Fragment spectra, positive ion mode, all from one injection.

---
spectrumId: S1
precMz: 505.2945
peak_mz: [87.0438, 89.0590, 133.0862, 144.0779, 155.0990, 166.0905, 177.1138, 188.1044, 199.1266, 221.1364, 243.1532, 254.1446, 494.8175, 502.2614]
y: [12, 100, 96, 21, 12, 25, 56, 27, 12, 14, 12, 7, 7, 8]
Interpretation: Fragments with one fitting formula: 133.0862 C6H13O3+, 89.0590 C4H9O2+, 87.0438 C4H7O2+. Possible markers: 133.0862 (polyethylene glycol unit), 89.0590 (polyethylene glycol unit). No confident formula. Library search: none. Retention time: 3.6 min.

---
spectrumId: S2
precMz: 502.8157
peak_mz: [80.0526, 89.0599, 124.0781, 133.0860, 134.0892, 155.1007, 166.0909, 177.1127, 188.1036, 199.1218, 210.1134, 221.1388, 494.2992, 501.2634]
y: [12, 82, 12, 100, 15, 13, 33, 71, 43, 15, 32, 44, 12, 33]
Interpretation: Fragments with one fitting formula: 133.0860 C6H13O3+, 89.0599 C4H9O2+. Possible markers: 133.0860 (polyethylene glycol unit), 89.0599 (polyethylene glycol unit). No confident formula. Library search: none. Retention time: 3.6 min.

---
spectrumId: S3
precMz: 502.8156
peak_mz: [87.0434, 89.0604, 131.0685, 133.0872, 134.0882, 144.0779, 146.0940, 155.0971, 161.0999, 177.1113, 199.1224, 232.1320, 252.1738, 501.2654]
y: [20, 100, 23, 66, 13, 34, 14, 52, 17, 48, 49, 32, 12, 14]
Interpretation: Fragments with one fitting formula: 89.0604 C4H9O2+, 87.0434 C4H7O2+. Possible markers: 89.0604 (polyethylene glycol unit). No confident formula. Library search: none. Retention time: 3.6 min.

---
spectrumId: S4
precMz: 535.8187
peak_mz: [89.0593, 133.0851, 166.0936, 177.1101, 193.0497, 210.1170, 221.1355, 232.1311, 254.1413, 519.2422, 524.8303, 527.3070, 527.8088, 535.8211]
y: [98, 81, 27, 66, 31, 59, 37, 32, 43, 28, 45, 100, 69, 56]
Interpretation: Fragments with one fitting formula: 89.0593 C4H9O2+. Possible markers: 89.0593 (polyethylene glycol unit). No confident formula. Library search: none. Retention time: 3.6 min.

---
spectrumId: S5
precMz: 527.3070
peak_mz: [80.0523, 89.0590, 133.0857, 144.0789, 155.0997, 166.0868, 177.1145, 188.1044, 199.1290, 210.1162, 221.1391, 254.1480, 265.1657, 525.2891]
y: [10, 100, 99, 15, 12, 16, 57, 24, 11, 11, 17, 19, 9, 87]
assignment: [null, "C4H9O2+", "C6H13O3+", null, null, null, null, null, null, null, "C10H21O5+", null, "C12H25O6+", null]
Interpretation: Best ion formula, uncertain: C24H47O12+. This scan alone may not settle the call. Estimated probability 0.76. Retention time: 3.6 min.
Possible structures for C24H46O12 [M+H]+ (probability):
- C#COCCOCCOCCOCCOCCOCCOCCOCCOCCOCCOCCO: 0.10
- C=C(C)C(=O)OCCOCCOCCOCCOCCOCCOCCOCCOCCOCCO: 0.05
- something else: 0.85

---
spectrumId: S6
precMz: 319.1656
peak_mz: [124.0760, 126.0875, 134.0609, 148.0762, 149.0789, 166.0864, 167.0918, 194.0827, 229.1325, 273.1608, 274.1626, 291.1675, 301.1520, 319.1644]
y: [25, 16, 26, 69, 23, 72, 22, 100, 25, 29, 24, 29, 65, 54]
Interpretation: Best ion formula, uncertain: C17H23N2O4+. This scan alone may not settle the call. Retention time: 3.6 min.

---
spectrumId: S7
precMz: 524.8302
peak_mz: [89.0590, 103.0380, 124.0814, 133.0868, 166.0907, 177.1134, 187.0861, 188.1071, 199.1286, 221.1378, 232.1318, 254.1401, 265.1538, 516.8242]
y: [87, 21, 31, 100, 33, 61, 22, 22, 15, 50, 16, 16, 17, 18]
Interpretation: Fragments with one fitting formula: 103.0380 C4H7O3+, 89.0590 C4H9O2+. Possible markers: 89.0590 (polyethylene glycol unit). No confident formula. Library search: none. Retention time: 3.7 min.

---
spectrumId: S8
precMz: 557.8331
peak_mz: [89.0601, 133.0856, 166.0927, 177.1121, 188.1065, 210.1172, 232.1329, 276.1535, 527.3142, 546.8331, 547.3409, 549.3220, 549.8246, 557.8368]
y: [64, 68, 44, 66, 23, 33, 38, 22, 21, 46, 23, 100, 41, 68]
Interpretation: Fragments with one fitting formula: 89.0601 C4H9O2+. Possible markers: 89.0601 (polyethylene glycol unit). No confident formula. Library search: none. Retention time: 3.7 min.

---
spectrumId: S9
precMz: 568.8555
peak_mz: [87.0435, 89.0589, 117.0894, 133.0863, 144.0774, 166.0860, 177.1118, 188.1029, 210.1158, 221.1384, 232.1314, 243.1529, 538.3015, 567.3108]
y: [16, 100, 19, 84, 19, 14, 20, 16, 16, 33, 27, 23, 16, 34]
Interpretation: Fragments with one fitting formula: 133.0863 C6H13O3+, 89.0589 C4H9O2+, 87.0435 C4H7O2+. Possible markers: 133.0863 (polyethylene glycol unit), 89.0589 (polyethylene glycol unit). No confident formula. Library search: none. Retention time: 3.7 min.

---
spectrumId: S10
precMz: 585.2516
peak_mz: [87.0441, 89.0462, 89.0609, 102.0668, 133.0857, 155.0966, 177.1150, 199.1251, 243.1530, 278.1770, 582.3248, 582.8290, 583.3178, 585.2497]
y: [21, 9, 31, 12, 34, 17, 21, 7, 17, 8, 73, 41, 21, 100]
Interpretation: Fragments with one fitting formula: 87.0441 C4H7O2+. No confident formula. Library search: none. Retention time: 3.7 min.

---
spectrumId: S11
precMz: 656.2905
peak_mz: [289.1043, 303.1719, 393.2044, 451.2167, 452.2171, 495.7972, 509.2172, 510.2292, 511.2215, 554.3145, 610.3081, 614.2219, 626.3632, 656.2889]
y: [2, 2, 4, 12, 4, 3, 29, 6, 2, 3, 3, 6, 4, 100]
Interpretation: Mass differences fit C6H10O4 to 510.2292. No confident formula. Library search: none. Retention time: 3.8 min.

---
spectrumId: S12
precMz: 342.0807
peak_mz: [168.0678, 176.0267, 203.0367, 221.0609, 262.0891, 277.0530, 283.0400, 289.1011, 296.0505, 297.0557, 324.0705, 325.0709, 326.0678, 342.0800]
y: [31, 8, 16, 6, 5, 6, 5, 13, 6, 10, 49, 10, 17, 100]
assignment: ["C11H8N2+•", null, null, "C12H12ClNO+•", "C17H11FN2+•", null, null, "C18H12FN3+•", "C17H10ClFN2+•", null, "C18H12ClFN3+ loss of H2O", null, null, "precursor"]
Interpretation: Likely alpha-Hydroxymidazolam, OCc1ncc2n1-c1ccc(Cl)cc1C(c1ccccc1F)=NC2 (C18H13ClFN3O, [M+H]+). Class: Benzodiazepines. Estimated probability 0.88. Retention time: 3.8 min.
Possible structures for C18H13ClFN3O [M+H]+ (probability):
- alpha-Hydroxymidazolam, OCc1ncc2n1-c1ccc(Cl)cc1C(c1ccccc1F)=NC2: 0.88
- something else: 0.12

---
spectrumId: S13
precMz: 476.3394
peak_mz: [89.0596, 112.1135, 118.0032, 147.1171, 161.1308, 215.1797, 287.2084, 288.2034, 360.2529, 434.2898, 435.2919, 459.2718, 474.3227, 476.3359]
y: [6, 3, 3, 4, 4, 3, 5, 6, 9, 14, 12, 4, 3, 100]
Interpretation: Mass differences fit C3H6 to 434.2898. Fragments with one fitting formula: 147.1171 C11H15+, 89.0596 C4H9O2+. Possible markers: 89.0596 (polyethylene glycol unit). No confident formula. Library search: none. Retention time: 3.8 min.

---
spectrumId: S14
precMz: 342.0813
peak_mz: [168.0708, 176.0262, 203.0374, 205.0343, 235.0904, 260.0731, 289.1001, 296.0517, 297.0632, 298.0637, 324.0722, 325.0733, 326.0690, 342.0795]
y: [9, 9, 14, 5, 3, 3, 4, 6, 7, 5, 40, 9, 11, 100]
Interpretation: Best ion formula, uncertain: C18H14ClFN3O+. This scan alone may not settle the call. Retention time: 3.8 min.

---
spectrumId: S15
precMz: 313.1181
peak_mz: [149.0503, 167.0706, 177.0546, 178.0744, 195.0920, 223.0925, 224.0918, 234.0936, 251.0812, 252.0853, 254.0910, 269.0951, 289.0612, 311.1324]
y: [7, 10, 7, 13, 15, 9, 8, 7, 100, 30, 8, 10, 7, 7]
assignment: [null, "C9H11O3+", "C10H9O3+", "C9H10N2O2+•", "C13H11N2+", null, "C11H14NO4+ loss of C6H3N", null, "C15H11N2O2+ loss of C2H6O2", null, null, null, null, null]
Interpretation: C17H17N2O4+; most likely C17H16N2O4 as [M+H]+. No structure assigned. Estimated probability 0.83. Retention time: 3.8 min.

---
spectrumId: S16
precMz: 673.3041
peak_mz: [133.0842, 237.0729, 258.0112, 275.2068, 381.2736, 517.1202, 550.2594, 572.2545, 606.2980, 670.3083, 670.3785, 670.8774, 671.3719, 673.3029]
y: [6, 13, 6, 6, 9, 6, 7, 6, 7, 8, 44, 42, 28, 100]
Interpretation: Composition C30H50NaO15+; not identified further. Another ion of the same compound would help confirm this. Retention time: 3.8 min.

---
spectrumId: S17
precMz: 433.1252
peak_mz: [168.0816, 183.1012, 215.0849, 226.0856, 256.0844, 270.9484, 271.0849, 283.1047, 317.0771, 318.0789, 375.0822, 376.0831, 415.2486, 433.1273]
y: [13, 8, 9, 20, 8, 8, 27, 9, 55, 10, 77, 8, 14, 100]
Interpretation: No confident formula. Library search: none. Retention time: 3.9 min.

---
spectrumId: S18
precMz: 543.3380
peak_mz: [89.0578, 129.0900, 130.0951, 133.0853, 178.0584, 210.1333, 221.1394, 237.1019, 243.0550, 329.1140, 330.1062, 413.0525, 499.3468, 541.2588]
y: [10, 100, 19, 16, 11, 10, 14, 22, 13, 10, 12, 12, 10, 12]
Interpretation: Best ion formula, uncertain: C25H51O12+. Retention time: 4.1 min.

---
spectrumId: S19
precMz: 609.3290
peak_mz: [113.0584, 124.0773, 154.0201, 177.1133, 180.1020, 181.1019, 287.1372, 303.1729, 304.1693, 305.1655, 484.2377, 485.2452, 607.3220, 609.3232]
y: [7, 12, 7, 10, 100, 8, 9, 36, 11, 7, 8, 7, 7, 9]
assignment: [null, null, null, null, "C10H14NO2+", "C14H13+", "C16H19N2O3+", "C22H23O+", "C21H22NO+", "C20H21N2O+", null, "C30H33N2O4+", null, "precursor"]
Interpretation: C33H45N4O7+; most likely C33H44N4O7 as [M+H]+. No structure assigned. Class: Tetrapyrroles and derivatives. This scan alone may not settle the call. Estimated probability 0.86. Retention time: 4.1 min.

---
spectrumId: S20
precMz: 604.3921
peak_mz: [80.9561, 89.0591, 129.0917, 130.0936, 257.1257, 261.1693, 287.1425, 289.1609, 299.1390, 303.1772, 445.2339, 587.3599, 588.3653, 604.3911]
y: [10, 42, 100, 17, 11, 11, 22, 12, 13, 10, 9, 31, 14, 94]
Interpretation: Fragments with one fitting formula: 129.0917 C7H13O2+, 89.0591 C4H9O2+. Possible markers: 89.0591 (polyethylene glycol unit). No confident formula. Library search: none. Retention time: 4.2 min.

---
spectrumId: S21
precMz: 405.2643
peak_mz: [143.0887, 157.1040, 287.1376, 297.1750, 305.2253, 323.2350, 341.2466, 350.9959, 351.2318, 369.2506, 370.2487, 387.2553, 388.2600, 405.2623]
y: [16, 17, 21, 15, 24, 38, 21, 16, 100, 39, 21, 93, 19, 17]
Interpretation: C24H37O5+; most likely C24H36O5 as [M+H]+. No structure assigned. Retention time: 4.3 min.

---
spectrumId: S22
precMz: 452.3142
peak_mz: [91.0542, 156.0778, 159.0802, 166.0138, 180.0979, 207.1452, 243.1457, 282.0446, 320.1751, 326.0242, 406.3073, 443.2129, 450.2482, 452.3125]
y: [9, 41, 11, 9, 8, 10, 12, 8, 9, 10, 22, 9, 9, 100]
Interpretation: Best ion formula, uncertain: C24H42N3O5+. This scan alone may not settle the call. Retention time: 4.4 min.

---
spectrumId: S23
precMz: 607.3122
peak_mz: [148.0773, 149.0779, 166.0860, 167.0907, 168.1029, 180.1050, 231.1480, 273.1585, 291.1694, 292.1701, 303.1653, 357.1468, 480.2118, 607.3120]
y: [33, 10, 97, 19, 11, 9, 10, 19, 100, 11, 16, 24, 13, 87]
assignment: [null, null, "C9H12NO2+", null, null, null, "C14H19N2O+", "C16H21N2O2+", "C16H23N2O3+", null, "C12H23N4O5+", "C24H21O3+", "C26H30N3O6+", "precursor"]
Interpretation: Best ion formula, uncertain: C33H43N4O7+. Class: Tetrapyrroles and derivatives. Estimated probability 0.88. Retention time: 4.4 min.

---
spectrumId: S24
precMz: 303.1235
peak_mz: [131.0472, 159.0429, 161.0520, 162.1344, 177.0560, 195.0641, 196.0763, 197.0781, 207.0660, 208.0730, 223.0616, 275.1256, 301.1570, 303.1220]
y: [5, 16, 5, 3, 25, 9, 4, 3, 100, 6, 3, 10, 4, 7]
assignment: [null, "C10H7O2+", null, null, null, "C10H11O4+", null, null, "C11H11O4+ loss of C6H8O", null, null, "C16H19O4+ loss of CO", null, "precursor"]
Interpretation: [M+H-H2O]+ of C17H20O6; best candidate, uncertain: mycophenolic acid, COc1c(C)c2c(c(O)c1CC=C(C)CCC(=O)O)C(=O)OC2. This scan alone may not settle the call. Estimated probability 0.56. Retention time: 4.5 min.
Possible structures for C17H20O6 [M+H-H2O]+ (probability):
- mycophenolic acid, COc1c(C)c2c(c(O)c1CC=C(C)CCC(=O)O)C(=O)OC2: 0.56
- COc1c(C)c2c(c(O)c1CCC1(C)CCC(=O)O1)C(=O)OC2: 0.03
- COc1c(C)c2c(c(O)c1CC=CCCCC(=O)O)C(=O)OC2: 0.03
- COc1c(C)c2c(c(O)c1CC=CCC(C)C(=O)O)C(=O)OC2: 0.03
- COc1c(C)c2c(c(O)c1CC=C(C)CCC(=O)O)C(=O)CO2: 0.03
- something else: 0.32

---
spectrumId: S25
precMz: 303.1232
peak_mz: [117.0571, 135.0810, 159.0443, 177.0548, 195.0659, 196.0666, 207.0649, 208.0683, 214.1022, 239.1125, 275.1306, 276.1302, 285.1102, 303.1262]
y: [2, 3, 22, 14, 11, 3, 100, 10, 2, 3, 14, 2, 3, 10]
assignment: [null, null, "C10H7O2+", "C10H9O3+", "C10H11O4+", null, "C11H11O4+ loss of C6H8O", null, null, null, null, null, null, null]
Interpretation: [M+H-H2O]+ of C17H20O6; best candidate, uncertain: mycophenolic acid, COc1c(C)c2c(c(O)c1CC=C(C)CCC(=O)O)C(=O)OC2. Class: Isocoumarans. Estimated probability 0.57. Retention time: 4.5 min.
Possible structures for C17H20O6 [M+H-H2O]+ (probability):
- mycophenolic acid, COc1c(C)c2c(c(O)c1CC=C(C)CCC(=O)O)C(=O)OC2: 0.57
- COc1c(C)c2c(c(O)c1CC=C(C)CCC(=O)O)CC(=O)O2: 0.03
- something else: 0.40

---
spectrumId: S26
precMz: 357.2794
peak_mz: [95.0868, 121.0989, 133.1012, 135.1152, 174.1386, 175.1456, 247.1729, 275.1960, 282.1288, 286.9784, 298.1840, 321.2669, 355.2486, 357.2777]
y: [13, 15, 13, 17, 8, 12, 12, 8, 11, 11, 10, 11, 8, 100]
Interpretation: Best ion formula, uncertain: C24H37O2+. Retention time: 4.6 min.

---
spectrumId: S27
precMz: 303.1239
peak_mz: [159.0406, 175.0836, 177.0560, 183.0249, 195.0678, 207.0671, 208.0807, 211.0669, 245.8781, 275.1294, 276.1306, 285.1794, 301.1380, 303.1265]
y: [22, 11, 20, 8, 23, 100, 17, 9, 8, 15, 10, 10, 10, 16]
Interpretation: Best ion formula, uncertain: C17H19O5+. Retention time: 4.6 min.

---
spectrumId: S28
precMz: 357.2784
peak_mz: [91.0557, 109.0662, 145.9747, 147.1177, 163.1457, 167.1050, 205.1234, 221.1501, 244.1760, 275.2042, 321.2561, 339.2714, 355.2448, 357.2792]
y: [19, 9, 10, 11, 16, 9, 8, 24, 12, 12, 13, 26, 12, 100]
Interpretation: Best ion formula, uncertain: C24H37O2+. Retention time: 4.6 min.

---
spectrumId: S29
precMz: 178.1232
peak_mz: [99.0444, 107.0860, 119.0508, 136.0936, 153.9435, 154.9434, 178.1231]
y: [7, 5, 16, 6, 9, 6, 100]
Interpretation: Composition C11H16NO+; not identified further. This scan alone may not settle the call. Retention time: 4.7 min.

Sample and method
Source: Homo sapiens
Instrument: maXis
Study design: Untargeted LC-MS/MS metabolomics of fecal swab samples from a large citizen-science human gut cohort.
Material: feces
Extract: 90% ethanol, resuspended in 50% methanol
Clinical group: unhealthy (not otherwise specified)
Data set: AmericanGut3K dataset
Keywords: Fecal
Accession: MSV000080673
